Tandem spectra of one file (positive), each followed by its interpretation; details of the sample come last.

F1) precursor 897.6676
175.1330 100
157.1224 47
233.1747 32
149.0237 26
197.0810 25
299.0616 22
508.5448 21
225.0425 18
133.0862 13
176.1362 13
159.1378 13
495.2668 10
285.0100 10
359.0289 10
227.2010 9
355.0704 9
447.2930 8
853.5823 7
Not annotated. RT = 3836 s

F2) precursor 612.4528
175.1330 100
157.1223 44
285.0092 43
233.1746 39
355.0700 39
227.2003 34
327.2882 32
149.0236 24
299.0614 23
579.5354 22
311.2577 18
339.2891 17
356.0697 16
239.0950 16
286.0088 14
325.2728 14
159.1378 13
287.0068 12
Unassigned. RT = 3822 s

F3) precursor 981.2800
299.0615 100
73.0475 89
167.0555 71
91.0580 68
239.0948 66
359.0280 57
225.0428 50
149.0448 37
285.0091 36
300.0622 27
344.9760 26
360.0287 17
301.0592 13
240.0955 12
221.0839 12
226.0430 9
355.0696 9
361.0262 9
Likely siloxane background ion. Confidence 0.95. RT = 3807 s

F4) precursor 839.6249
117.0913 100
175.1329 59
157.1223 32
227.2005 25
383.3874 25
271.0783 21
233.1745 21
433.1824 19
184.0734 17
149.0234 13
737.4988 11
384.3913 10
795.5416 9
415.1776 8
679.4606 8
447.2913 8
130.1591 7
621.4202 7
Fragments with one fitting formula: 130.1591 C8H20N+, 117.0913 C6H13O2+. RT = 3826 s

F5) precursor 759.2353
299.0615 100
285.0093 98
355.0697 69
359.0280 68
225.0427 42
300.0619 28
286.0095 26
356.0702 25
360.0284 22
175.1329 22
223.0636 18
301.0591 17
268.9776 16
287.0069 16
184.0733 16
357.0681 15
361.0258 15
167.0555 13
Likely siloxane background ion. Confidence 0.95. RT = 3818 s

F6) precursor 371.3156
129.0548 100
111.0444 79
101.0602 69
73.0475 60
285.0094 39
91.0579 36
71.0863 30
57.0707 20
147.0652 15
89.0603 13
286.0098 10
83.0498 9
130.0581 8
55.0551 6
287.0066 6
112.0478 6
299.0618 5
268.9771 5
Fragments with one fitting formula: 129.0548 C6H9O3+, 111.0444 C6H7O2+, 101.0602 C5H9O2+, 89.0603 C4H9O2+, 83.0498 C5H7O+, 71.0863 C5H11+. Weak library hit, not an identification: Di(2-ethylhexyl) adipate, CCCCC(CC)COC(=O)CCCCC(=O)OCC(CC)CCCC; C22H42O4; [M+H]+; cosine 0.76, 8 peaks. RT = 3825 s

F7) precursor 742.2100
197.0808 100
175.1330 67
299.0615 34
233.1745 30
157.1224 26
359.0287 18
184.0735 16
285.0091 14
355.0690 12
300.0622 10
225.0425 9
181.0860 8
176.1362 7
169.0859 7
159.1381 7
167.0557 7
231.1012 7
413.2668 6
Likely siloxane background ion. Confidence 0.95. RT = 3835 s

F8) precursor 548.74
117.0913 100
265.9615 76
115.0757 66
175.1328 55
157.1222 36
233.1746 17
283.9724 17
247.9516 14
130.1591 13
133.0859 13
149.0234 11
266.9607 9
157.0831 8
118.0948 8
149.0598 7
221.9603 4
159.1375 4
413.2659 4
Fragments with one fitting formula: 130.1591 C8H20N+, 117.0913 C6H13O2+, 115.0757 C6H11O2+. RT = 3834 s

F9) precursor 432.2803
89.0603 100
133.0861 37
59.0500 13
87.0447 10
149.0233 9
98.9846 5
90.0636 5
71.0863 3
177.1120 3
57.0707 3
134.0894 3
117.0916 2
Fragments with one fitting formula: 89.0603 C4H9O2+, 87.0447 C4H7O2+, 59.0500 C3H7O+. RT = 3840 s

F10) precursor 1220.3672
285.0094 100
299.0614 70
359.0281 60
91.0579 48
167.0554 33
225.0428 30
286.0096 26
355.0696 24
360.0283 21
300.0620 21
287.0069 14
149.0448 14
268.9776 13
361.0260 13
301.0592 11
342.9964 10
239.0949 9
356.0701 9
Likely siloxane background ion. Confidence 0.95. RT = 3839 s

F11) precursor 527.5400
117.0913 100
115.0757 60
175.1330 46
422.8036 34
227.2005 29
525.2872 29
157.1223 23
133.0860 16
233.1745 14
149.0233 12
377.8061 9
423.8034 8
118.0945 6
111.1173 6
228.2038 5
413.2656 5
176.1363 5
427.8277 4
Fragments with one fitting formula: 117.0913 C6H13O2+, 115.0757 C6H11O2+, 111.1173 C8H15+. RT = 3807 s

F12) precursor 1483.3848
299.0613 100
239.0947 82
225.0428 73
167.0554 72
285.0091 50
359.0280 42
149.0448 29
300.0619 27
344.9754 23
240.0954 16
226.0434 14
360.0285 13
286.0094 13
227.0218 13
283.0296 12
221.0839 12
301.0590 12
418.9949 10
Likely siloxane background ion. Confidence 0.95. RT = 3813 s

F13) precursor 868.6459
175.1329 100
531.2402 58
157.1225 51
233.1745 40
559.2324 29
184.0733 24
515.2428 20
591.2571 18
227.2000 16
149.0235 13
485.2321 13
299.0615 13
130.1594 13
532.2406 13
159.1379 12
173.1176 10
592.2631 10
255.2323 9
Fragments with one fitting formula: 130.1594 C8H20N+. RT = 3838 s

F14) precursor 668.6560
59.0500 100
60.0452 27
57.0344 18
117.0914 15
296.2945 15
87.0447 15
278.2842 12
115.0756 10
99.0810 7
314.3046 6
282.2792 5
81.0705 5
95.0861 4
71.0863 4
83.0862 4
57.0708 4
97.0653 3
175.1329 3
Fragments with one fitting formula: 117.0914 C6H13O2+, 115.0756 C6H11O2+, 99.0810 C6H11O+, 87.0447 C4H7O2+, 60.0452 C2H6NO+, 59.0500 C3H7O+. RT = 3826 s

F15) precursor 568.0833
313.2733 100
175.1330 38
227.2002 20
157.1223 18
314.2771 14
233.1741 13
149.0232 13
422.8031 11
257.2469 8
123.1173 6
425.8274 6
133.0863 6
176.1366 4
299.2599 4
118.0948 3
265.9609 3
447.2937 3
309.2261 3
Fragments with one fitting formula: 123.1173 C9H15+. RT = 3813 s

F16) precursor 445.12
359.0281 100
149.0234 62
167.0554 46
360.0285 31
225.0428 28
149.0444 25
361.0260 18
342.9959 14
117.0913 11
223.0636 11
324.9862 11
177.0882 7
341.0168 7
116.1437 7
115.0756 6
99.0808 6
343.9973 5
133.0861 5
Likely siloxane background ion. Confidence 0.95. RT = 3832 s

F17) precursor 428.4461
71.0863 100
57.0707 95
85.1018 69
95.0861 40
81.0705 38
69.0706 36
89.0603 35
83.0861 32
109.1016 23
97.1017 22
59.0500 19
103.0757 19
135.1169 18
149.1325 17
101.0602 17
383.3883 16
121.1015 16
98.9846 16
Fragments with one fitting formula: 135.1169 C10H15+, 121.1015 C9H13+, 109.1016 C8H13+, 103.0757 C5H11O2+, 101.0602 C5H9O2+, 97.1017 C7H13+, 95.0861 C7H11+, 89.0603 C4H9O2+, 85.1018 C6H13+, 83.0861 C6H11+, 81.0705 C6H9+, 71.0863 C5H11+, 69.0706 C5H9+, 59.0500 C3H7O+. RT = 3815 s

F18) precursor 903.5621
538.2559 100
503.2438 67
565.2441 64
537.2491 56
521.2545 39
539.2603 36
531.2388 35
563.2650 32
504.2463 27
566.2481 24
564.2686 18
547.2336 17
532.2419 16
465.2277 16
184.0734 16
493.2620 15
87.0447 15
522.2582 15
Fragments with one fitting formula: 87.0447 C4H7O2+. RT = 3841 s

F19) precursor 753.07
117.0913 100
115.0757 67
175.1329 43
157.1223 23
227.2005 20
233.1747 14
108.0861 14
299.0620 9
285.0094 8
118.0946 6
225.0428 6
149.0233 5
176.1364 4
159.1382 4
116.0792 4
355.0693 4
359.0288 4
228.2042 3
Fragments with one fitting formula: 117.0913 C6H13O2+, 115.0757 C6H11O2+. RT = 3808 s

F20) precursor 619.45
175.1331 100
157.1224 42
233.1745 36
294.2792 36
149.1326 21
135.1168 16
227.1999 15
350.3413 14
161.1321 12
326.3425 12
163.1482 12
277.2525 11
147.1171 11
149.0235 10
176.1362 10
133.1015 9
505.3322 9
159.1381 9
Fragments with one fitting formula: 147.1171 C11H15+. RT = 3818 s

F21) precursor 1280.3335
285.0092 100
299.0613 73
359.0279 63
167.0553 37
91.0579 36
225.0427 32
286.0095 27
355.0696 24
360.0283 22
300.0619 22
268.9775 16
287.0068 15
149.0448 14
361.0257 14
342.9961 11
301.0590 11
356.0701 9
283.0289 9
Likely siloxane background ion. Confidence 0.95. RT = 3827 s

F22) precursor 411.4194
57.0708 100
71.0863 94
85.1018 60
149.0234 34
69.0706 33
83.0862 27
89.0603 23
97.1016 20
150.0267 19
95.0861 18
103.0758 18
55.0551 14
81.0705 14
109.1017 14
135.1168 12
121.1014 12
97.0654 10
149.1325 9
Fragments with one fitting formula: 121.1014 C9H13+, 109.1017 C8H13+, 103.0758 C5H11O2+, 97.1016 C7H13+, 97.0654 C6H9O+, 95.0861 C7H11+, 89.0603 C4H9O2+, 85.1018 C6H13+, 83.0862 C6H11+, 81.0705 C6H9+, 71.0863 C5H11+, 69.0706 C5H9+. RT = 3833 s

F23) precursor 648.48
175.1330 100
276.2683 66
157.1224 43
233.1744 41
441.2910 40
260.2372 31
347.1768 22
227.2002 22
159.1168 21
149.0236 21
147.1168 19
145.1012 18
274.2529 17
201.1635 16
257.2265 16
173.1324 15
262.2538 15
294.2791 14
No confident match or formula. RT = 3822 s

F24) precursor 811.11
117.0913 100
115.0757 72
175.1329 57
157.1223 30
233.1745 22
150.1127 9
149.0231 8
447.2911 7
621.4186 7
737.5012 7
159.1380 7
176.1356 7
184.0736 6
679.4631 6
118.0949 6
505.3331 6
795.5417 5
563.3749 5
Fragments with one fitting formula: 150.1127 C6H16NO3+, 117.0913 C6H13O2+, 115.0757 C6H11O2+. RT = 3840 s

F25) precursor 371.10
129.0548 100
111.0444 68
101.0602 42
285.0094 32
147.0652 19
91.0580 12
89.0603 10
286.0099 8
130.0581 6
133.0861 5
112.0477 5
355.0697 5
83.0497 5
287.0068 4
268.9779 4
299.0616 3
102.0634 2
Fragments with one fitting formula: 129.0548 C6H9O3+, 111.0444 C6H7O2+, 101.0602 C5H9O2+, 89.0603 C4H9O2+. RT = 3837 s

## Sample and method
Species: Theonella swinhoei
Instrument: Q Exactive
Material: whole sponge
Strain: yellow chemotype
Study: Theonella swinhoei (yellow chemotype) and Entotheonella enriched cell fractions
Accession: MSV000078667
